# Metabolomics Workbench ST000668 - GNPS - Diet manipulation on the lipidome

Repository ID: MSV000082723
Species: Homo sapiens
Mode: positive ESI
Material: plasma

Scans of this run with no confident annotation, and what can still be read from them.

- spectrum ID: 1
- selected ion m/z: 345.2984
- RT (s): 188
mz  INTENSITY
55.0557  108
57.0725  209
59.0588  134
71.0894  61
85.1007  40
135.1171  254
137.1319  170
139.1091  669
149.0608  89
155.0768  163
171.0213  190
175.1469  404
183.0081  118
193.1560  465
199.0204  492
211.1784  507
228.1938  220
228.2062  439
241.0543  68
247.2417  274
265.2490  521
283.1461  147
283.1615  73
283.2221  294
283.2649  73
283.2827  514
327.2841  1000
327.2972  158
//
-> Tentative composition C20H41O4+. Much of the strong signal is not assigned to this ion.

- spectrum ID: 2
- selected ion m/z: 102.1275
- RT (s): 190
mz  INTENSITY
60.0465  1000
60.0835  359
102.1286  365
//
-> Tentative composition C6H16N+. Much of the strong signal is not assigned to this ion.

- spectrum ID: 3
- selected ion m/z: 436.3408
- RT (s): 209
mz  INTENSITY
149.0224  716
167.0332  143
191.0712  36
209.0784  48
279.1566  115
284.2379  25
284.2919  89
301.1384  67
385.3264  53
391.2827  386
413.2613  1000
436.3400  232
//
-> Likely formula C26H42O4 ([M+NH4]+, ion C26H46NO4+). Likely class: Benzene and substituted derivatives. A better scan would help confirm this. Confidence 0.88.
Peaks:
- 149.0224 C8H5O3+
- 167.0332 C8H7O4+
- 279.1566 C16H23O4+
- 284.2919 C18H38NO+
- 391.2827 C24H39O4+
- 436.3400 C26H46NO4+ (precursor)

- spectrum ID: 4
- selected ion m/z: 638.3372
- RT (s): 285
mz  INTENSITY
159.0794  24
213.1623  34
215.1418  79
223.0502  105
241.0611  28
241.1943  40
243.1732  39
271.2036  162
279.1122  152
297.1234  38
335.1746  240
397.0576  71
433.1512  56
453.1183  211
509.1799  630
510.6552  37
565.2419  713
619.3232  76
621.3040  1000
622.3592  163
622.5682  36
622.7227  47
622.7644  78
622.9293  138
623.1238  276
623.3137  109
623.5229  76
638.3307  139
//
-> Tentative composition C33H54NO7P2+. Confidence 0.59.
Peaks:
- 215.1418 C15H19O+
- 223.0502 C11H12O3P+
- 271.2036 C19H27O+
- 397.0576 C17H19O7P2+
- 433.1512 C19H31O7P2+
- 453.1183 C21H27O7P2+
- 509.1799 C25H35O7P2+
- 565.2419 C29H43O7P2+
- 621.3040 C33H51O7P2+
- 623.3137 C32H51NO7P2+•
- 638.3307 C33H54NO7P2+ (precursor)
Candidates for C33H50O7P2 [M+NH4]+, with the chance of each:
- CC(C)(C)c1ccc(OP2OCC3(CO2)COP(=O)(Oc2ccc(C(C)(C)C)cc2C(C)(C)C)OC3)c(C(C)(C)C)c1 (0.39)
- something else (0.61)

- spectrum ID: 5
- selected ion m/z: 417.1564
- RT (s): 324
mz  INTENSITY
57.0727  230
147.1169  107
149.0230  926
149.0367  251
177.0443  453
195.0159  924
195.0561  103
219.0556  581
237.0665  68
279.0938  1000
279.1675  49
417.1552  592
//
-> Fragments with one fitting formula: 147.1169 C11H15+. Tentative formulas, best first: C21H26N2O5P+ (score 0.23, explains 93%); C22H26ClN2O4+ (score 0.12, explains 93%).

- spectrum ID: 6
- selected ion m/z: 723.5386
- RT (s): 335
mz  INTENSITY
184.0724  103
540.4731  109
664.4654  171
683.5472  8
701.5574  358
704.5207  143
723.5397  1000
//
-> The ion is C39H77N2NaO6P+. Likely class: Sphingolipids. Confidence 0.97.
Peaks:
- 664.4654 C36H68NNaO6P+
- 723.5397 C39H77N2NaO6P+ (precursor)

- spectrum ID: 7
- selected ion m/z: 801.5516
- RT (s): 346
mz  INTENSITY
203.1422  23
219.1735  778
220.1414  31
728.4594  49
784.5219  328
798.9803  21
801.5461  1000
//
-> [M+NH4]+ of C48H69N3O6; best candidate, uncertain: Irganox 3114, CC(C)(C)c1cc(Cn2c(=O)n(Cc3cc(C(C)(C)C)c(O)c(C(C)(C)C)c3)c(=O)n(Cc3cc(C(C)(C)C)c(O)c(C(C)(C)C)c3)c2=O)cc(C(C)(C)C)c1O. Likely class: Benzene and substituted derivatives. Confidence 0.66.
Peaks:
- 219.1735 C15H23O+
- 728.4594 C44H62N3O6+
- 784.5219 C48H70N3O6+
- 801.5461 C48H73N4O6+ (precursor)
Candidates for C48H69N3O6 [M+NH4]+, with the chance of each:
- Irganox 3114, CC(C)(C)c1cc(Cn2c(=O)n(Cc3cc(C(C)(C)C)c(O)c(C(C)(C)C)c3)c(=O)n(Cc3cc(C(C)(C)C)c(O)c(C(C)(C)C)c3)c2=O)cc(C(C)(C)C)c1O (0.66)
- something else (0.34)

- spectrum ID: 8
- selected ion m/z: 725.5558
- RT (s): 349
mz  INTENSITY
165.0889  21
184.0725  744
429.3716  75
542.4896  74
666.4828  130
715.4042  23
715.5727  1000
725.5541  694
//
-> Tentative composition C41H78N2O6P+.

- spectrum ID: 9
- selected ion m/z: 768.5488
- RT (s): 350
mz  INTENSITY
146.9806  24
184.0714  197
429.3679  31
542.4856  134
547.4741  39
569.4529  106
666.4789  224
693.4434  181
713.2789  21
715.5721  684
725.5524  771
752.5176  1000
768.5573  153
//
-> Tentative composition C43H79NO8P+. A better scan would help confirm this. Confidence 0.62.
Peaks:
- 184.0714 C5H15NO4P+
- 666.4789 C38H69NO6P+
- 752.5176 C42H75NO8P+
- 768.5573 C43H79NO8P+ (precursor)

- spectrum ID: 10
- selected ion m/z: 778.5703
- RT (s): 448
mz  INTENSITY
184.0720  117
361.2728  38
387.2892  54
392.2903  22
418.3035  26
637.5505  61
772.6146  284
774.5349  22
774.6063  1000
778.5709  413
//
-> Tentative composition C45H81NO7P+. A better scan would help confirm this. Much of the strong signal is not assigned to this ion.

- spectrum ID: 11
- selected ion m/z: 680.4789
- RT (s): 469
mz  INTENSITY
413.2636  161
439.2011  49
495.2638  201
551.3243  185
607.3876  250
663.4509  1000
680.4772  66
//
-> [M+NH4]+ of C42H63O4P, probably Tris(2,4-di-tert-butylphenyl)phosphate, CC(C)(C)c1ccc(OP(=O)(Oc2ccc(C(C)(C)C)cc2C(C)(C)C)Oc2ccc(C(C)(C)C)cc2C(C)(C)C)c(C(C)(C)C)c1. Likely class: Organic phosphoric acids and derivatives. Confidence 0.73.
Peaks:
- 439.2011 C26H32O4P+
- 495.2638 C30H40O4P+
- 551.3243 C34H48O4P+
- 607.3876 C38H56O4P+
- 663.4509 C42H64O4P+
- 680.4772 C42H67NO4P+ (precursor)
Candidates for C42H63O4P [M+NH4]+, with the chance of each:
- Tris(2,4-di-tert-butylphenyl)phosphate, CC(C)(C)c1ccc(OP(=O)(Oc2ccc(C(C)(C)C)cc2C(C)(C)C)Oc2ccc(C(C)(C)C)cc2C(C)(C)C)c(C(C)(C)C)c1 (0.73)
- tris(3,5-ditert-butylphenyl) phosphate, CC(C)(C)c1cc(OP(=O)(Oc2cc(C(C)(C)C)cc(C(C)(C)C)c2)Oc2cc(C(C)(C)C)cc(C(C)(C)C)c2)cc(C(C)(C)C)c1 (0.04)
- something else (0.23)

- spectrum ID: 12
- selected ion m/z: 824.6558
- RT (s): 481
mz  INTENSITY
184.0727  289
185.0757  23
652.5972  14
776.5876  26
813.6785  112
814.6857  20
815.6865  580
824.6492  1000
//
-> Tentative composition C48H91NO7P+.

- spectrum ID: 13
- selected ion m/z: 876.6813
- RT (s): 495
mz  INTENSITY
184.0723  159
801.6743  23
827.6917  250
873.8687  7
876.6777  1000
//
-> Tentative composition C52H95NO7P+.

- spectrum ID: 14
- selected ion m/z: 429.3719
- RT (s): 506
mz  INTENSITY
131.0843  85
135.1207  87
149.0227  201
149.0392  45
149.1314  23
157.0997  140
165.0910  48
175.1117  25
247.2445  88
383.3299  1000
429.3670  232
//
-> Tentative composition C29H49O2+. Confidence 0.65.
Peaks:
- 131.0843 C10H11+
- 157.0997 C12H13+
- 165.0910 C10H13O2+
- 383.3299 C27H43O+
- 429.3670 C29H49O2+ (precursor)

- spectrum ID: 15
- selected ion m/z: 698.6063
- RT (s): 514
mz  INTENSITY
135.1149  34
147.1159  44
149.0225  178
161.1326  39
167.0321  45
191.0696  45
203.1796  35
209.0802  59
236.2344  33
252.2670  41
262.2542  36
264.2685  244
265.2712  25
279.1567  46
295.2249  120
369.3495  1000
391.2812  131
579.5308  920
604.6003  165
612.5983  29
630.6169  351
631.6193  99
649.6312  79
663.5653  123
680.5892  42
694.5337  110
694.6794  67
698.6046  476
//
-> Tentative composition C45H80NO4+. Confidence 0.76.
Peaks:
- 147.1159 C11H15+
- 149.0225 C8H5O3+
- 167.0321 C8H7O4+
- 191.0696 C11H11O3+
- 209.0802 C11H13O4+
- 252.2670 C17H34N+
- 264.2685 C18H34N+
- 279.1567 C16H23O4+
- 295.2249 C18H31O3+
- 369.3495 C27H45+
- 391.2812 C24H39O4+
- 579.5308 C37H71O4+
- 663.5653 C45H75O3+
- 698.6046 C45H80NO4+ (precursor)

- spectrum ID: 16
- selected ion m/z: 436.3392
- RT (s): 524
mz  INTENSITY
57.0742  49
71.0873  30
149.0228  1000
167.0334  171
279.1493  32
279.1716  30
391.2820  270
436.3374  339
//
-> Likely formula C26H42O4 ([M+NH4]+, ion C26H46NO4+). Likely class: Benzene and substituted derivatives. A better scan would help confirm this. Confidence 0.86.
Peaks:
- 149.0228 C8H5O3+
- 167.0334 C8H7O4+
- 391.2820 C24H39O4+
- 436.3374 C26H46NO4+ (precursor)

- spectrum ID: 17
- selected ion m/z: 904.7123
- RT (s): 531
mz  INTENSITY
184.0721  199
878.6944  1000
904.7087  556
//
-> Tentative composition C54H99NO7P+. Confidence 0.51.
Peaks:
- 184.0721 C5H15NO4P+
- 878.6944 C52H97NO7P+
- 904.7087 C54H99NO7P+ (precursor)

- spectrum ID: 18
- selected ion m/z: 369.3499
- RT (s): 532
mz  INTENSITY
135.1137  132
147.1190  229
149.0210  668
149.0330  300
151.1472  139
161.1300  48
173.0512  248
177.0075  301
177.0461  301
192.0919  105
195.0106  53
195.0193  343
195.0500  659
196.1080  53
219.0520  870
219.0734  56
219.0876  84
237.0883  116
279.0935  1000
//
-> The ion is C27H45+. A better scan would help confirm this. Much of the strong signal is not assigned to this ion.

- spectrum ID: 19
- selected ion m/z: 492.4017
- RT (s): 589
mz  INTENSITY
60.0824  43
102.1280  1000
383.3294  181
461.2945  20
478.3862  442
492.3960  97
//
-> Tentative composition C30H54NO4+. Confidence 0.50.
Peaks:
- 102.1280 C6H16N+
- 383.3294 C27H43O+
- 478.3862 C29H52NO4+
